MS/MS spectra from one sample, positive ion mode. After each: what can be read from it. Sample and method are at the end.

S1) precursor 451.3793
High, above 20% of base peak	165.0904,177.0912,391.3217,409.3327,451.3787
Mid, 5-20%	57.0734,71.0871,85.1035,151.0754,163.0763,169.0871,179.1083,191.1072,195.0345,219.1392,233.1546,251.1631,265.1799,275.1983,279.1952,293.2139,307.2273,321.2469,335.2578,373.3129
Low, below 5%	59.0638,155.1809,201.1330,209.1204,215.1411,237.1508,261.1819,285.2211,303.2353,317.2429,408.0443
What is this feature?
Candidate ion formulas, none certain: C28H51O4+ 0.69. Top candidate: [M+H]+ of C28H50O4. Assuming C28H51O4+: fragments: 409.3327 C25H45O4+, 391.3217 C25H43O3+, 335.2578 C21H35O3+, 307.2273 C19H31O3+, 279.1952 C17H27O3+, 265.1799 C16H25O3+, 251.1631 C15H23O3+, 233.1546 C15H21O2+, 219.1392 C14H19O2+, 191.1072 C12H15O2+, 177.0912 C11H13O2+, 169.0871 C9H13O3+, 165.0904 C10H13O2+, 163.0763 C10H11O2+, 151.0754 C9H11O2+. Losses from the precursor: C3H6 to 409.3327. Eluted at 5.6 min.

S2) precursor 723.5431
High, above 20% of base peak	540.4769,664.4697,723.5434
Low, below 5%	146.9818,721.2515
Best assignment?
Tentatively the lipid SM 34:2;O2 (C39H77N2O6P, [M+Na]+). Confidence 0.55. Eluted at 5.3 min.
Fragment ions: 664.4697 C36H68NNaO6P+ (C3H9N lost); 723.5434 C39H77N2NaO6P+ precursor

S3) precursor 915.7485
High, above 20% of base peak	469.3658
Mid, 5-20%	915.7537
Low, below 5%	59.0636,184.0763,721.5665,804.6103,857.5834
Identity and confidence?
Tentative composition C58H100NaO6+. This ion alone may not settle the call. Confidence 0.61. Eluted at 5.5 min.

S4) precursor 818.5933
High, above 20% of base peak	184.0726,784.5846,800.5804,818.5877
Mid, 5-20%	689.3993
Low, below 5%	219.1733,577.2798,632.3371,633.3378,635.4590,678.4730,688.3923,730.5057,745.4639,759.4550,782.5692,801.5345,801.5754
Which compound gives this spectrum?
Tentatively the lipid PC 36:2;O2 (C44H84NO10P, [M+H]+). Confidence 0.54. Eluted at 5.1 min.
Fragment ions: 184.0726 C5H15NO4P+; 730.5057 C39H73NO9P+ (C5H12O lost); 782.5692 C44H81NO8P+ (2 H2O lost); 800.5804 C44H83NO9P+ (H2O lost); 818.5877 C44H85NO10P+ precursor

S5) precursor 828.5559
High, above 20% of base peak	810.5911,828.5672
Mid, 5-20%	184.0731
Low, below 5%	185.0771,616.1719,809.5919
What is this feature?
Tentative composition C48H79NO8P+. Eluted at 5.4 min.

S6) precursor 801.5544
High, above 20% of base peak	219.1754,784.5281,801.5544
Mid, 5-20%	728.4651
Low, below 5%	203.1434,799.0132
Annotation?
[M+NH4]+ of C48H69N3O6; best candidate, uncertain: Irganox 3114, CC(C)(C)c1cc(Cn2c(=O)n(Cc3cc(C(C)(C)C)c(O)c(C(C)(C)C)c3)c(=O)n(Cc3cc(C(C)(C)C)c(O)c(C(C)(C)C)c3)c2=O)cc(C(C)(C)C)c1O. Class: Benzene and substituted derivatives. Confidence 0.66. Eluted at 5.6 min.
Structure candidates for C48H69N3O6 [M+NH4]+, most likely first: Irganox 3114, CC(C)(C)c1cc(Cn2c(=O)n(Cc3cc(C(C)(C)C)c(O)c(C(C)(C)C)c3)c(=O)n(Cc3cc(C(C)(C)C)c(O)c(C(C)(C)C)c3)c2=O)cc(C(C)(C)C)c1O (66%); something else (34%)
Fragment ions: 219.1754 C15H23O+; 728.4651 C44H62N3O6+ (C4H11N lost); 784.5281 C48H70N3O6+ (NH3 lost); 801.5544 C48H73N4O6+ precursor

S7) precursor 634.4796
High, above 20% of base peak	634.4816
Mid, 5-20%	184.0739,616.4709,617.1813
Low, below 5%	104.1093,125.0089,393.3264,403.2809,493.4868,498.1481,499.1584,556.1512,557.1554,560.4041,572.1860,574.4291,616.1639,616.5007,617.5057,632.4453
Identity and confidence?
Lipid LPC 26:1 (C34H68NO7P, [M+H]+); chains and positions are not fixed. Eluted at 5.2 min.

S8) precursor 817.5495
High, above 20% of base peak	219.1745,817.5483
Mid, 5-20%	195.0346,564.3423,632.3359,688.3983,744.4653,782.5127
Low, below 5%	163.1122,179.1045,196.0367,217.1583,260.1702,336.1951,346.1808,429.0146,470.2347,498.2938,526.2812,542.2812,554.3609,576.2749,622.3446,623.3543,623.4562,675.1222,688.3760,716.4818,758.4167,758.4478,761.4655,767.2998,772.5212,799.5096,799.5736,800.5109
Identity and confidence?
Tentative composition C48H73N4O7+. Class: Benzene and substituted derivatives. Confidence 0.74. Eluted at 5.4 min.
Structure candidates for C48H69N3O7 [M+NH4]+, most likely first: CC(C)(C)c1cc(Cn2c(=O)n(Cc3cc(C(C)(C)C)c(O)c(C(C)(C)C)c3)c(=O)n(C(O)c3cc(C(C)(C)C)c(O)c(C(C)(C)C)c3)c2=O)cc(C(C)(C)C)c1O (in silico) (12%); CC(C)(C)c1cc(Cn2c(=O)n(Cc3cc(C(C)(C)C)c(O)c(C(C)(C)C)c3)c(=O)n(Cc3cc(C(C)(C)C)c(O)c(C(C)(C)CO)c3)c2=O)cc(C(C)(C)C)c1O (in silico) (4%); something else (84%)
Fragment ions: 163.1122 C11H15O+; 217.1583 C15H21O+; 219.1745 C15H23O+; 336.1951 C22H26NO2+; 346.1808 C23H24NO2+; 526.2812 C30H40NO7+; 564.3423 C33H46N3O5+; 632.3359 C36H46N3O7+; 688.3983 C40H54N3O7+; 782.5127 C48H68N3O6+ (H2O + NH3 lost); 817.5483 C48H73N4O7+ precursor

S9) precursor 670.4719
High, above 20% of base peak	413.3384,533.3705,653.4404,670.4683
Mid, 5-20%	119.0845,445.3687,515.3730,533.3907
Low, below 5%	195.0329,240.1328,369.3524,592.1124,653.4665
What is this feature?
Tentative composition C40H64NO7+. This scan alone may not settle the call. Confidence 0.81. Eluted at 5.4 min.
Fragment ions: 369.3524 C27H45+; 445.3687 C29H49O3+; 515.3730 C32H51O5+; 533.3705 C31H51NO6+•; 653.4404 C40H61O7+ (NH3 lost); 670.4683 C40H64NO7+ precursor

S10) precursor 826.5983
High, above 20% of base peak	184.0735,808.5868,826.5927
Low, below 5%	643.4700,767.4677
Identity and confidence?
Tentatively the lipid PC 38:4;O (C46H84NO9P, [M+H]+). This scan alone may not settle the call. Confidence 0.66. Eluted at 5.5 min.
Fragment ions: 184.0735 C5H15NO4P+; 643.4700 C36H68O7P+; 808.5868 C46H83NO8P+ (H2O lost); 826.5927 C46H85NO9P+ precursor

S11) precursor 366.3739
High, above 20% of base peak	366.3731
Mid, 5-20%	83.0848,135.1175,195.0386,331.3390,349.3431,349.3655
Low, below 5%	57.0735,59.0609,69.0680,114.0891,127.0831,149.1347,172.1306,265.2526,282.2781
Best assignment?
Tentative composition C24H48NO+. Eluted at 5.4 min.

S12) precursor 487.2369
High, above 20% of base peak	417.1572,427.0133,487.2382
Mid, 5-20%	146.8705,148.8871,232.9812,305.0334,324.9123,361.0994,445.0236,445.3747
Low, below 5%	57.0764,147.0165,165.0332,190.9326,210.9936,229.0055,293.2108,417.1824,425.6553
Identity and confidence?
Tentative composition C24H41O6P2+. This scan alone may not settle the call. Much of the strong signal is not assigned to this ion. Eluted at 5.1 min.

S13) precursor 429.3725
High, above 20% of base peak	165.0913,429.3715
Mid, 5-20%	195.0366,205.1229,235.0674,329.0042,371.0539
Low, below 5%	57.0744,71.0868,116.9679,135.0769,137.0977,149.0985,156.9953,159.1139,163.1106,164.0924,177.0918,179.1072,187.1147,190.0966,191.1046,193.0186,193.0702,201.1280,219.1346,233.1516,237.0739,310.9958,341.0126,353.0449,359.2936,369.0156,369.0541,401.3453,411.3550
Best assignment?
The ion is C29H49O2+. This scan alone may not settle the call. Eluted at 5.2 min.

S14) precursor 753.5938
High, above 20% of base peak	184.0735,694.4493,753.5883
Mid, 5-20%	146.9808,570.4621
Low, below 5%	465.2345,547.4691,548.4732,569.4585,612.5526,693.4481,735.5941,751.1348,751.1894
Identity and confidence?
C43H82N2O6P+; most likely C43H81N2O6P as [M+H]+. No structure assigned. Confidence 0.82. Eluted at 5.6 min.
Fragment ions: 184.0735 C5H15NO4P+; 570.4621 C33H65NO4P+; 753.5883 C43H82N2O6P+ precursor

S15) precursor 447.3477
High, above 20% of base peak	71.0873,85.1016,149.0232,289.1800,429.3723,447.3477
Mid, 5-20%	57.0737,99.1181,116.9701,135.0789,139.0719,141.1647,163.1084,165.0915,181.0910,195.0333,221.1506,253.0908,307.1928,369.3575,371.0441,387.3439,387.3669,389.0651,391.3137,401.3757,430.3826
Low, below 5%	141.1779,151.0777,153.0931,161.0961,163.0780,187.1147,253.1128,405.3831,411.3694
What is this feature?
The ion is C28H47O4+. Eluted at 5.5 min.

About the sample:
Species named by the depositors: Homo sapiens/Rattus norvegicus
Sample metadata: method: QTOF positive mode
Project: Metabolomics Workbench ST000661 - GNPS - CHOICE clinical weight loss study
